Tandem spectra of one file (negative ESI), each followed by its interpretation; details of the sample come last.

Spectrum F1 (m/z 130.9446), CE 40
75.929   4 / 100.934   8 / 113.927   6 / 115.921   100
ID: Likely inorganic or metal-containing ion. Estimated probability 0.80. Retention 966 s.

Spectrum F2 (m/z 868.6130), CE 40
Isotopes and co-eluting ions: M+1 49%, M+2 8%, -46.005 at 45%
65.080   12 / 74.083   14 / 76.970   21 / 78.959   24 O3P- / 108.996   21 / 255.234   100 C16H31O2- / 281.250   52 C18H33O2- / 302.271   27 C17H36NO3- / 302.310   24 / 321.944   15 / 331.266   68 C22H35O2- / 533.011   15 / 575.246   15 / 682.087   15 / 744.556   24 C41H79NO8P- / 782.471   15 / 794.566   61
ID: Ion formula probably C48H87NO10P-. Likely class: Glycerophospholipids. This scan alone may not settle the call. Estimated probability 0.86. Retention 966 s.

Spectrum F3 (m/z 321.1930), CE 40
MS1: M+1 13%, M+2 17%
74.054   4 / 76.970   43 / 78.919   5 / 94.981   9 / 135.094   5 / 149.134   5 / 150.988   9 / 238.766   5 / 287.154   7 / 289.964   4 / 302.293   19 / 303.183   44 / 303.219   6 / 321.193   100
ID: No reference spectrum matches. No formula scored well. Neutral losses: H2O to 303.183. Retention 960 s.

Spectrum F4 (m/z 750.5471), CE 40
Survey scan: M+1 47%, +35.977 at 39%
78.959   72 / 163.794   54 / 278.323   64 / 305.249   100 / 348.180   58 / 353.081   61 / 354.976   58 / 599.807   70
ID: Ion C43H77NO7P-, likely [M-H]- of C43H78NO7P; structure open. Retention 961 s.

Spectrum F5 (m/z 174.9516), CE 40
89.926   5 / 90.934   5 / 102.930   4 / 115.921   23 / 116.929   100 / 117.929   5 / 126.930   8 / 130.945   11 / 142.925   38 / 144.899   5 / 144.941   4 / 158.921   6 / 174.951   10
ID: Likely inorganic or metal-containing ion. Estimated probability 0.80. The spectrum may be mixed. Retention 965 s.

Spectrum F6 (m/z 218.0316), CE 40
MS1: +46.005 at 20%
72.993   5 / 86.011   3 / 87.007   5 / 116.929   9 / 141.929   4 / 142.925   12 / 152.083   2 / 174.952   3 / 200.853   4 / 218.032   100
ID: Likely inorganic or metal-containing ion. This scan alone may not settle the call. Estimated probability 0.78. Retention 962 s.

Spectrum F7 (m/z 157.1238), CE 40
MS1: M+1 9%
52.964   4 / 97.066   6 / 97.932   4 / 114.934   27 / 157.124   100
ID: Ion C9H17O2-, likely [M-H]- of C9H18O2; structure open. Retention 959 s.

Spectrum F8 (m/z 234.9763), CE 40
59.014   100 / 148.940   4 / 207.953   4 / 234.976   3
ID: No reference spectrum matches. Candidate ion formulas, none certain: C6H4ClN2O6- 0.09. Retention 965 s.

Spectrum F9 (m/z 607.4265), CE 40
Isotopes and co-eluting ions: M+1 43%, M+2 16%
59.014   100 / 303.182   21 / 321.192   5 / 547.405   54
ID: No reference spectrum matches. Candidate ion formulas, none certain: C32H63O8S- 0.63. Under C32H63O8S-: fragment formulas: 547.405 C30H59O6S-, 321.192 C15H29O7-, 303.182 C15H27O6-, 59.014 C2H3O2-. Neutral losses: C2H4O2 to 547.405. Retention 966 s.

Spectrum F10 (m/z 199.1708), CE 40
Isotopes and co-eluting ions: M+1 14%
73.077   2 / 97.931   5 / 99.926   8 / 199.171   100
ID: Ion formula C12H23O2-; adduct and structure open. This scan alone may not settle the call. Retention 963 s.

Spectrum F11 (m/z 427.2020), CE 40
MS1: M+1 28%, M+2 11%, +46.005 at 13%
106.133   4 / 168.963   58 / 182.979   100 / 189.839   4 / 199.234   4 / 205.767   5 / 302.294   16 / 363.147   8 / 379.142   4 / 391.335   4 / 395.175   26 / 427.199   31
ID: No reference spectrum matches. Candidate ion formulas, none certain: C18H35O9S- 0.15. Neutral losses: CH4O to 395.175. Retention 961 s.

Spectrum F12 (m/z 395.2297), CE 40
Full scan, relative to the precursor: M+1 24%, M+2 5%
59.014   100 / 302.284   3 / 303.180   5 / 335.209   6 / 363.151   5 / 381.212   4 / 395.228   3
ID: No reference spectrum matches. Candidate ion formulas, none certain: C18H35O9- 0.82. Under C18H35O9-: fragments: 335.209 C16H31O7-, 59.014 C2H3O2-. Retention 967 s.

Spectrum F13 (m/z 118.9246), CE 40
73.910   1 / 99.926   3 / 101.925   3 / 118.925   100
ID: Likely inorganic or metal-containing ion. This scan alone may not settle the call. Estimated probability 0.78. Retention 958 s.

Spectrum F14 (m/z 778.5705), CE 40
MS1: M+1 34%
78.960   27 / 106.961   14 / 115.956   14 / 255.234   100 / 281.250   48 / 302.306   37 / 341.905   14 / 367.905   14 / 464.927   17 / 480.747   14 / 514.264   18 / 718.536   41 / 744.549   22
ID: Ion formula probably C41H80NO12-. The call may need more than this one scan. Some main peaks are unassigned, so the spectrum may be mixed. Retention 965 s.

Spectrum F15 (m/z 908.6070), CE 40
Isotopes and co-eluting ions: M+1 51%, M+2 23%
221.227   31 C16H29- / 283.265   100 C18H35O2- / 327.035   29 / 533.483   37 C34H63NO3-• / 625.253   34
ID: Ion formula C50H87NO11P-; adduct and structure open. This scan alone may not settle the call. Estimated probability 0.92. Retention 958 s.

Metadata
Organism or sample type: Mus musculus
MS platform: Thermo Q Exactive HF hybrid Orbitrap
Study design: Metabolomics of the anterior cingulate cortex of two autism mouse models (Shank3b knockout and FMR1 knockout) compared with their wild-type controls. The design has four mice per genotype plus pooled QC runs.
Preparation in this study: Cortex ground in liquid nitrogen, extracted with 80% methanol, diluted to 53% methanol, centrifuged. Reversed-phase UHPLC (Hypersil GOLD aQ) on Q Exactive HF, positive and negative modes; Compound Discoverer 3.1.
Sample metadata: material: anterior cingulate cortex; genotype: Shank3b knockout; treatment: KO; chromatography: Reversed phase; Thermo Hypersil GOLD aQ (100 x 2.1mm,1.9um)
Study: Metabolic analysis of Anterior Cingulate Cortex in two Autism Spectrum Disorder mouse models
